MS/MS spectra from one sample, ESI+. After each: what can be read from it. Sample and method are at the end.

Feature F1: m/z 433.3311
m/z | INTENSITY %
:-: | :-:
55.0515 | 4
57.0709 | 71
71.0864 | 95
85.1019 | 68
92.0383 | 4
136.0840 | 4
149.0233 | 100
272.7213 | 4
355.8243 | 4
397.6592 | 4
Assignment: C27H45O4+; most likely C27H44O4 as [M+H]+. No structure assigned. Class: Benzene and substituted derivatives. tR 2429 s.
Chance of each structure for C27H44O4 [M+H]+: 14% CC(C)CCCCCCCOC(=O)c1ccccc1C(=O)OCCCCCCC(C)C | 9% 2-O-decyl 1-O-nonyl benzene-1,2-dicarboxylate, CCCCCCCCCCOC(=O)c1ccccc1C(=O)OCCCCCCCCC | 77% other
Peaks: 149.0233 C8H5O3+ | 85.1019 C6H13+ | 71.0864 C5H11+ | 57.0709 C4H9+

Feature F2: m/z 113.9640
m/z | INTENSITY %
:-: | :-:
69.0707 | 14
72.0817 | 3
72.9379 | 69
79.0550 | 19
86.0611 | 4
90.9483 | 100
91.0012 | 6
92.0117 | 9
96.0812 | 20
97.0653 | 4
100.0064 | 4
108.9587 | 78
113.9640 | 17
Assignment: Reads as iron adduct ion (FeC2H4NO+). tR 2432 s.

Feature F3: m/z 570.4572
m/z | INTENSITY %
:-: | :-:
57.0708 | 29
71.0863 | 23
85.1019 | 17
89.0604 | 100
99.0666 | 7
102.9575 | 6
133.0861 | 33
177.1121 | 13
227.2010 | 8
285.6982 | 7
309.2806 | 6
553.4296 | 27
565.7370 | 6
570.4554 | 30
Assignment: [M+NH4]+ of C29H60O9; a weak lead is CCCCCCCCCCCCCOCCOCCOCCOCCOCCOCCOCCOCCO or something close to it. Class: Organooxygen compounds. tR 2438 s.
Chance of each structure for C29H60O9 [M+NH4]+: 52% CCCCCCCCCCCCCOCCOCCOCCOCCOCCOCCOCCOCCO | 5% CC(C)CCCCCCCCCCOCCOCCOCCOCCOCCOCCOCCOCCO | 4% CCCCCCCCCCCC(C)OCCOCCOCCOCCOCCOCCOCCOCCO | 39% other
Peaks: 570.4554 C29H64NO9+ (precursor) | 309.2806 C20H37O2+ | 227.2010 C14H27O2+ | 177.1121 C8H17O4+ | 133.0861 C6H13O3+ | 89.0604 C4H9O2+ | 85.1019 C6H13+ | 71.0863 C5H11+ | 57.0708 C4H9+

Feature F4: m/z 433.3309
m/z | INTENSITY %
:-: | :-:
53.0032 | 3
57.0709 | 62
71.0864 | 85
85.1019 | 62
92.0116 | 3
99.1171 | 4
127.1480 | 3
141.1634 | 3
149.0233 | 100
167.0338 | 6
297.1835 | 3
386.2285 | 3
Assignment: C27H45O4+; most likely C27H44O4 as [M+H]+. No structure assigned. Class: Benzene and substituted derivatives. tR 2463 s.
Chance of each structure for C27H44O4 [M+H]+: 14% CC(C)CCCCCCCOC(=O)c1ccccc1C(=O)OCCCCCCC(C)C | 9% 2-O-decyl 1-O-nonyl benzene-1,2-dicarboxylate, CCCCCCCCCCOC(=O)c1ccccc1C(=O)OCCCCCCCCC | 77% other
Peaks: 167.0338 C8H7O4+ | 149.0233 C8H5O3+ | 85.1019 C6H13+ | 71.0864 C5H11+ | 57.0709 C4H9+

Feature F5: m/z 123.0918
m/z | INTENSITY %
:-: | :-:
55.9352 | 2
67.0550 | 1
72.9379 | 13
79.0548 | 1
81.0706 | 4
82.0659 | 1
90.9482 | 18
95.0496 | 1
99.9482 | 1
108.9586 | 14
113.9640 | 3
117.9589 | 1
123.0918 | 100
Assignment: Ion formula probably C7H11N2+. The call may need more than this one scan. tR 2423 s.

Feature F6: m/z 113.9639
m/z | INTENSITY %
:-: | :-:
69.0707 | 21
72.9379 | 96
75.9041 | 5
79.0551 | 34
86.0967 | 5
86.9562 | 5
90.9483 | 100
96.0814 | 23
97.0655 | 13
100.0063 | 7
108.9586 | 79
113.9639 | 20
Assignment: Reads as iron adduct ion (FeC2H4NO+). tR 2466 s.

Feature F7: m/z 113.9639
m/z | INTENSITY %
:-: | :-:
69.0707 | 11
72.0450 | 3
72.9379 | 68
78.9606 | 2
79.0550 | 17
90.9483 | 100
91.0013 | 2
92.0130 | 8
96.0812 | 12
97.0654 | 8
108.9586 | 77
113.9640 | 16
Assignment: Reads as iron adduct ion (FeC2H4NO+). tR 2398 s.

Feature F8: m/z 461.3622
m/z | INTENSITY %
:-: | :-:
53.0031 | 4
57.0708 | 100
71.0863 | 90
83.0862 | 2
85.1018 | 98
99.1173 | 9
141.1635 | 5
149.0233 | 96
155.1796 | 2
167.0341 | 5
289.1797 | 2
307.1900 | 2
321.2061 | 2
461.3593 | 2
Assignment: [M+H]+ of C29H48O4; a weak lead is CC(C)CCCCCCCCOC(=O)c1ccccc1C(=O)OCCCCCCCC(C)C or something close to it. Class: Benzene and substituted derivatives. tR 2416 s.
Chance of each structure for C29H48O4 [M+H]+: 16% CC(C)CCCCCCCCOC(=O)c1ccccc1C(=O)OCCCCCCCC(C)C | 8% 1-O-decyl 2-O-undecyl benzene-1,2-dicarboxylate, CCCCCCCCCCCOC(=O)c1ccccc1C(=O)OCCCCCCCCCC | 5% CC(C)CCCCCCCCCCOC(=O)c1ccccc1C(=O)OCCCCCC(C)C | 4% 1-O-decyl 2-O-(9-methyldecyl) benzene-1,2-dicarboxylate, CCCCCCCCCCOC(=O)c1ccccc1C(=O)OCCCCCCCCC(C)C | 3% 2-O-(8-methylnonyl) 1-O-undecyl benzene-1,2-dicarboxylate, CCCCCCCCCCCOC(=O)c1ccccc1C(=O)OCCCCCCCC(C)C | 64% other
Peaks: 461.3593 C29H49O4+ (precursor) | 167.0341 C8H7O4+ | 149.0233 C8H5O3+ | 141.1635 C10H21+ | 99.1173 C7H15+ | 85.1018 C6H13+ | 71.0863 C5H11+ | 57.0708 C4H9+

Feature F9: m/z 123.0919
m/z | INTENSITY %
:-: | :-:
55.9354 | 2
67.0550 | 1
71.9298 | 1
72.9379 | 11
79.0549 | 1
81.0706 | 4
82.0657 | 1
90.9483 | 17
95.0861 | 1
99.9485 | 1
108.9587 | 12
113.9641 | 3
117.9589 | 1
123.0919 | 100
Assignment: Ion formula probably C7H11N2+. The call may need more than this one scan. tR 2434 s.

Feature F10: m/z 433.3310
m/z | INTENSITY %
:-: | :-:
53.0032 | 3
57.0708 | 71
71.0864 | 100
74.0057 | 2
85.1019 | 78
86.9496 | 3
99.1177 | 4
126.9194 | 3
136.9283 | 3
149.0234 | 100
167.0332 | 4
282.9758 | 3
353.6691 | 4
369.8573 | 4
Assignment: C27H45O4+; most likely C27H44O4 as [M+H]+. No structure assigned. Class: Benzene and substituted derivatives. tR 2418 s.
Chance of each structure for C27H44O4 [M+H]+: 14% CC(C)CCCCCCCOC(=O)c1ccccc1C(=O)OCCCCCCC(C)C | 9% 2-O-decyl 1-O-nonyl benzene-1,2-dicarboxylate, CCCCCCCCCCOC(=O)c1ccccc1C(=O)OCCCCCCCCC | 77% other
Peaks: 149.0234 C8H5O3+ | 85.1019 C6H13+ | 71.0864 C5H11+ | 57.0708 C4H9+

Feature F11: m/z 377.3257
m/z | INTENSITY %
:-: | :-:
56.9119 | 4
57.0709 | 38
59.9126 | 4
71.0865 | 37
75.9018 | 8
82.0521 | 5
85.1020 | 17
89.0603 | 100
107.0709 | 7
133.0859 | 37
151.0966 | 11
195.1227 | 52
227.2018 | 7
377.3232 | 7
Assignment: [M+H]+ of C21H44O5; a weak lead is 2-[2-[2-(2-tridecoxyethoxy)ethoxy]ethoxy]ethanol, CCCCCCCCCCCCCOCCOCCOCCOCCO or something close to it. Class: Organooxygen compounds. tR 2467 s.
Chance of each structure for C21H44O5 [M+H]+: 58% 2-[2-[2-(2-tridecoxyethoxy)ethoxy]ethoxy]ethanol, CCCCCCCCCCCCCOCCOCCOCCOCCO | 42% other
Peaks: 377.3232 C21H45O5+ (precursor) | 195.1227 C8H19O5+ | 151.0966 C6H15O4+ | 107.0709 C4H11O3+ | 85.1020 C6H13+ | 71.0865 C5H11+ | 57.0709 C4H9+

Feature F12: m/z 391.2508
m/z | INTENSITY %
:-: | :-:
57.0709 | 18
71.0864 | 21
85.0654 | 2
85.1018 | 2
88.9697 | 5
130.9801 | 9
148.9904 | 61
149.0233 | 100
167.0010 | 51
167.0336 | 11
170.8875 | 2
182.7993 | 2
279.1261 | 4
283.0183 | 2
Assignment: Ion formula probably C20H39O5S+. Another ion of the same compound would help confirm this. tR 2460 s.
Peaks: 167.0010 C4H7O5S+ | 148.9904 C4H5O4S+ | 130.9801 C4H3O3S+ | 88.9697 C2HO2S+ | 71.0864 C5H11+ | 57.0709 C4H9+

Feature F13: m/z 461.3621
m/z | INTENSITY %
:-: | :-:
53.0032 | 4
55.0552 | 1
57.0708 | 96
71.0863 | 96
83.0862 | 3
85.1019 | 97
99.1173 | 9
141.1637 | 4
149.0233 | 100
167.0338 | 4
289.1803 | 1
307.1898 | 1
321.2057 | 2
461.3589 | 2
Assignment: [M+H]+ of C29H48O4; a weak lead is CC(C)CCCCCCCCOC(=O)c1ccccc1C(=O)OCCCCCCCC(C)C or something close to it. Class: Benzene and substituted derivatives. tR 2439 s.
Chance of each structure for C29H48O4 [M+H]+: 16% CC(C)CCCCCCCCOC(=O)c1ccccc1C(=O)OCCCCCCCC(C)C | 8% 1-O-decyl 2-O-undecyl benzene-1,2-dicarboxylate, CCCCCCCCCCCOC(=O)c1ccccc1C(=O)OCCCCCCCCCC | 5% CC(C)CCCCCCCCCCOC(=O)c1ccccc1C(=O)OCCCCCC(C)C | 4% 1-O-decyl 2-O-(9-methyldecyl) benzene-1,2-dicarboxylate, CCCCCCCCCCOC(=O)c1ccccc1C(=O)OCCCCCCCCC(C)C | 3% 2-O-(8-methylnonyl) 1-O-undecyl benzene-1,2-dicarboxylate, CCCCCCCCCCCOC(=O)c1ccccc1C(=O)OCCCCCCCC(C)C | 64% other
Peaks: 461.3589 C29H49O4+ (precursor) | 149.0233 C8H5O3+ | 99.1173 C7H15+ | 85.1019 C6H13+ | 71.0863 C5H11+ | 57.0708 C4H9+ | 53.0032 C3HO+

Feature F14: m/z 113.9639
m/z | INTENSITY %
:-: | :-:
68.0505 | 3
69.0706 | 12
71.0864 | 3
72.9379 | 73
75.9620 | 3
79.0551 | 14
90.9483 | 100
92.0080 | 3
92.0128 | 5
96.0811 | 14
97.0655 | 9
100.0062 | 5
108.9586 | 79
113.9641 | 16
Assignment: Reads as iron adduct ion (FeC2H4NO+). tR 2421 s.

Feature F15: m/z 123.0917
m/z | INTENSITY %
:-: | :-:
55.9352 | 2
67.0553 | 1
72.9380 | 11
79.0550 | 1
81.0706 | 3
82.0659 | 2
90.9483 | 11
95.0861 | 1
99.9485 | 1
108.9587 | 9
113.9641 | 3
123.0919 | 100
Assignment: Ion formula probably C7H11N2+. The call may need more than this one scan. tR 2468 s.

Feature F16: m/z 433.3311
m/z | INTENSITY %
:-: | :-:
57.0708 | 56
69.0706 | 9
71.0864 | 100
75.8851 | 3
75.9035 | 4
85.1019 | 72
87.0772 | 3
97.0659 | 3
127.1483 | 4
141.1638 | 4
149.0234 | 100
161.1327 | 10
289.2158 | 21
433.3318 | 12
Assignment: C27H45O4+; most likely C27H44O4 as [M+H]+. No structure assigned. Class: Benzene and substituted derivatives. tR 2395 s.
Chance of each structure for C27H44O4 [M+H]+: 14% CC(C)CCCCCCCOC(=O)c1ccccc1C(=O)OCCCCCCC(C)C | 9% 2-O-decyl 1-O-nonyl benzene-1,2-dicarboxylate, CCCCCCCCCCOC(=O)c1ccccc1C(=O)OCCCCCCCCC | 77% other
Peaks: 433.3318 C27H45O4+ (precursor) | 161.1327 C12H17+ | 149.0234 C8H5O3+ | 85.1019 C6H13+ | 71.0864 C5H11+ | 69.0706 C5H9+ | 57.0708 C4H9+

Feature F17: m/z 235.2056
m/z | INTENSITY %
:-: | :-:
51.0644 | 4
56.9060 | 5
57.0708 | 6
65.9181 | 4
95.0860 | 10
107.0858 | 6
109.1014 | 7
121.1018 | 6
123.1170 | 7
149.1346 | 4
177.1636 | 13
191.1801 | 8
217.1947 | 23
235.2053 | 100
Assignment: The ion is C16H27O+. tR 2402 s.
Peaks: 235.2053 C16H27O+ (precursor) | 191.1801 C14H23+ loss of C2H4O | 177.1636 C13H21+ loss of C3H6O | 123.1170 C9H15+ | 121.1018 C9H13+ | 109.1014 C8H13+ | 107.0858 C8H11+ | 95.0860 C7H11+ | 57.0708 C4H9+

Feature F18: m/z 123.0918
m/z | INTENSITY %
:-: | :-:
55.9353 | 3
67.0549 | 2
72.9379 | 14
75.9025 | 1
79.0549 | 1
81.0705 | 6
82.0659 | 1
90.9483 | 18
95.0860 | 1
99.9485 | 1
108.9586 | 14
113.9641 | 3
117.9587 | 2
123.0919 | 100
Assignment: Ion formula probably C7H11N2+. The call may need more than this one scan. tR 2411 s.

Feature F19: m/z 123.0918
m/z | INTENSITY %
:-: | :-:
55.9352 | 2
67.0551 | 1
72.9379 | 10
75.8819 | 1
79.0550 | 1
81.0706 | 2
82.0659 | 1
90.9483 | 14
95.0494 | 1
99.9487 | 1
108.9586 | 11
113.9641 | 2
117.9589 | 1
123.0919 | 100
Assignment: Ion formula probably C7H11N2+. The call may need more than this one scan. tR 2445 s.

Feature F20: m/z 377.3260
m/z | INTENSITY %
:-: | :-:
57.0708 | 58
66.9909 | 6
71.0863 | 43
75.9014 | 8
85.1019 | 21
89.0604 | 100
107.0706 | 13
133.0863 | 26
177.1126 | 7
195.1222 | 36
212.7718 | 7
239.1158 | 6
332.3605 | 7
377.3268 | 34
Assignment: [M+H]+ of C21H44O5; a weak lead is 2-[2-[2-(2-tridecoxyethoxy)ethoxy]ethoxy]ethanol, CCCCCCCCCCCCCOCCOCCOCCOCCO or something close to it. Class: Organooxygen compounds. tR 2433 s.
Chance of each structure for C21H44O5 [M+H]+: 58% 2-[2-[2-(2-tridecoxyethoxy)ethoxy]ethoxy]ethanol, CCCCCCCCCCCCCOCCOCCOCCOCCO | 42% other
Peaks: 377.3268 C21H45O5+ (precursor) | 107.0706 C4H11O3+ | 85.1019 C6H13+ | 71.0863 C5H11+ | 57.0708 C4H9+

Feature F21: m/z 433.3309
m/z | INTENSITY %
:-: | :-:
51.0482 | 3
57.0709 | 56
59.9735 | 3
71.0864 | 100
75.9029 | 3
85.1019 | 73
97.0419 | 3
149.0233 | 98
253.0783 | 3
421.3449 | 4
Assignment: C27H45O4+; most likely C27H44O4 as [M+H]+. No structure assigned. Class: Benzene and substituted derivatives. tR 2451 s.
Chance of each structure for C27H44O4 [M+H]+: 14% CC(C)CCCCCCCOC(=O)c1ccccc1C(=O)OCCCCCCC(C)C | 9% 2-O-decyl 1-O-nonyl benzene-1,2-dicarboxylate, CCCCCCCCCCOC(=O)c1ccccc1C(=O)OCCCCCCCCC | 77% other
Peaks: 149.0233 C8H5O3+ | 85.1019 C6H13+ | 71.0864 C5H11+ | 57.0709 C4H9+

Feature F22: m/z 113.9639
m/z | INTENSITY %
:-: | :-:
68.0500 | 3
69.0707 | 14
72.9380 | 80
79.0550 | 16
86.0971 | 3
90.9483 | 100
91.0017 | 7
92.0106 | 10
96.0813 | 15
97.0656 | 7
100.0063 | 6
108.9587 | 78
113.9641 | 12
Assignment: Reads as iron adduct ion (FeC2H4NO+). tR 2444 s.

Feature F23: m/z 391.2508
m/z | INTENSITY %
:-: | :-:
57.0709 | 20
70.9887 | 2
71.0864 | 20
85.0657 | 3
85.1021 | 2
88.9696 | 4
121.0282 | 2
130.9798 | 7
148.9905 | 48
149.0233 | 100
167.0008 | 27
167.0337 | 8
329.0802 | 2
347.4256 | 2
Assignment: Ion formula probably C20H39O5S+. Another ion of the same compound would help confirm this. tR 2437 s.
Peaks: 167.0008 C4H7O5S+ | 148.9905 C4H5O4S+ | 130.9798 C4H3O3S+ | 88.9696 C2HO2S+ | 71.0864 C5H11+ | 57.0709 C4H9+

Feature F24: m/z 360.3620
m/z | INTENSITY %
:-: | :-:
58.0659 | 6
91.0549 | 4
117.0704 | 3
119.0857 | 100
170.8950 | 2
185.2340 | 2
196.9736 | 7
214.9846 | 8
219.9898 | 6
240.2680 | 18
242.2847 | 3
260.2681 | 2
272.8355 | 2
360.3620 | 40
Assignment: Formula candidates: C25H46N+ (40% of fragment height). If C25H46N+: fragments: 119.0857 C9H11+, 58.0659 C3H8N+. tR 2448 s.

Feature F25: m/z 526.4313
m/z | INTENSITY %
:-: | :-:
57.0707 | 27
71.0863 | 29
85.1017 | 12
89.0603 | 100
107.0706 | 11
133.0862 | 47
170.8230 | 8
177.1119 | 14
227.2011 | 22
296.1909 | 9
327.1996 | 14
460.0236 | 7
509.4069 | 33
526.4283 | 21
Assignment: [M+NH4]+ of C27H56O8; a weak lead is CCCCCCCCCCCCCOCCOCCOCCOCCOCCOCCOCCO or something close to it. Class: Organooxygen compounds. tR 2446 s.
Chance of each structure for C27H56O8 [M+NH4]+: 68% CCCCCCCCCCCCCOCCOCCOCCOCCOCCOCCOCCO | 4% CC(C)CCCCCCCCCCOCCOCCOCCOCCOCCOCCOCCO | 28% other
Peaks: 526.4283 C27H60NO8+ (precursor) | 509.4069 C27H57O8+ loss of NH3 | 227.2011 C14H27O2+ | 107.0706 C4H11O3+ | 85.1017 C6H13+ | 71.0863 C5H11+ | 57.0707 C4H9+

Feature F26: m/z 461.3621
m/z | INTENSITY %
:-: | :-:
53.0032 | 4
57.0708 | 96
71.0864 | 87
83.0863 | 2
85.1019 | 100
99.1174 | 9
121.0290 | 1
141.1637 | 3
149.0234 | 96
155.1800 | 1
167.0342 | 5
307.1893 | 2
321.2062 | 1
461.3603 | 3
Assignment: [M+H]+ of C29H48O4; a weak lead is CC(C)CCCCCCCCOC(=O)c1ccccc1C(=O)OCCCCCCCC(C)C or something close to it. Class: Benzene and substituted derivatives. tR 2394 s.
Chance of each structure for C29H48O4 [M+H]+: 16% CC(C)CCCCCCCCOC(=O)c1ccccc1C(=O)OCCCCCCCC(C)C | 8% 1-O-decyl 2-O-undecyl benzene-1,2-dicarboxylate, CCCCCCCCCCCOC(=O)c1ccccc1C(=O)OCCCCCCCCCC | 5% CC(C)CCCCCCCCCCOC(=O)c1ccccc1C(=O)OCCCCCC(C)C | 4% 1-O-decyl 2-O-(9-methyldecyl) benzene-1,2-dicarboxylate, CCCCCCCCCCOC(=O)c1ccccc1C(=O)OCCCCCCCCC(C)C | 3% 2-O-(8-methylnonyl) 1-O-undecyl benzene-1,2-dicarboxylate, CCCCCCCCCCCOC(=O)c1ccccc1C(=O)OCCCCCCCC(C)C | 64% other
Peaks: 461.3603 C29H49O4+ (precursor) | 167.0342 C8H7O4+ | 149.0234 C8H5O3+ | 99.1174 C7H15+ | 85.1019 C6H13+ | 71.0864 C5H11+ | 57.0708 C4H9+

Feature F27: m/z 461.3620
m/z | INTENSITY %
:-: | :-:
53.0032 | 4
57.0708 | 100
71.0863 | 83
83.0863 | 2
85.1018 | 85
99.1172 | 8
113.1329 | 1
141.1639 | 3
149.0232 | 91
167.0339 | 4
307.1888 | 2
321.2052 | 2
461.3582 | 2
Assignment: [M+H]+ of C29H48O4; a weak lead is CC(C)CCCCCCCCOC(=O)c1ccccc1C(=O)OCCCCCCCC(C)C or something close to it. Class: Benzene and substituted derivatives. tR 2450 s.
Chance of each structure for C29H48O4 [M+H]+: 16% CC(C)CCCCCCCCOC(=O)c1ccccc1C(=O)OCCCCCCCC(C)C | 8% 1-O-decyl 2-O-undecyl benzene-1,2-dicarboxylate, CCCCCCCCCCCOC(=O)c1ccccc1C(=O)OCCCCCCCCCC | 5% CC(C)CCCCCCCCCCOC(=O)c1ccccc1C(=O)OCCCCCC(C)C | 4% 1-O-decyl 2-O-(9-methyldecyl) benzene-1,2-dicarboxylate, CCCCCCCCCCOC(=O)c1ccccc1C(=O)OCCCCCCCCC(C)C | 3% 2-O-(8-methylnonyl) 1-O-undecyl benzene-1,2-dicarboxylate, CCCCCCCCCCCOC(=O)c1ccccc1C(=O)OCCCCCCCC(C)C | 64% other
Peaks: 149.0232 C8H5O3+ | 99.1172 C7H15+ | 85.1018 C6H13+ | 71.0863 C5H11+ | 57.0708 C4H9+

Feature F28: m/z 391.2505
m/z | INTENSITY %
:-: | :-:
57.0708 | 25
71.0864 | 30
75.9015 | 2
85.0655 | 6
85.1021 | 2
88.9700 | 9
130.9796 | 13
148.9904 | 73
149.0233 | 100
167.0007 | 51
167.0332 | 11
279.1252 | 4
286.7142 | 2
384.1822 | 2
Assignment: Ion formula probably C20H39O5S+. Another ion of the same compound would help confirm this. tR 2471 s.
Peaks: 167.0007 C4H7O5S+ | 148.9904 C4H5O4S+ | 130.9796 C4H3O3S+ | 88.9700 C2HO2S+ | 85.0655 C5H9O+ | 71.0864 C5H11+ | 57.0708 C4H9+

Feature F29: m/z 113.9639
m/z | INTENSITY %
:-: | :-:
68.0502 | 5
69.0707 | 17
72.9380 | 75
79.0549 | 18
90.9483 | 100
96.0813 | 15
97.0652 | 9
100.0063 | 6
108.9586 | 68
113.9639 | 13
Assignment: Reads as iron adduct ion (FeC2H4NO+). tR 2455 s.

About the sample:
Instrument: Q Exactive
Study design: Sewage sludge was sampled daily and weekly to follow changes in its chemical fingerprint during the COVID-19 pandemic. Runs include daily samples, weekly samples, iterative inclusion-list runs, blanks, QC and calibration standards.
This injection: method: iterative inclusion list acquisition; material: sewage sludge
Data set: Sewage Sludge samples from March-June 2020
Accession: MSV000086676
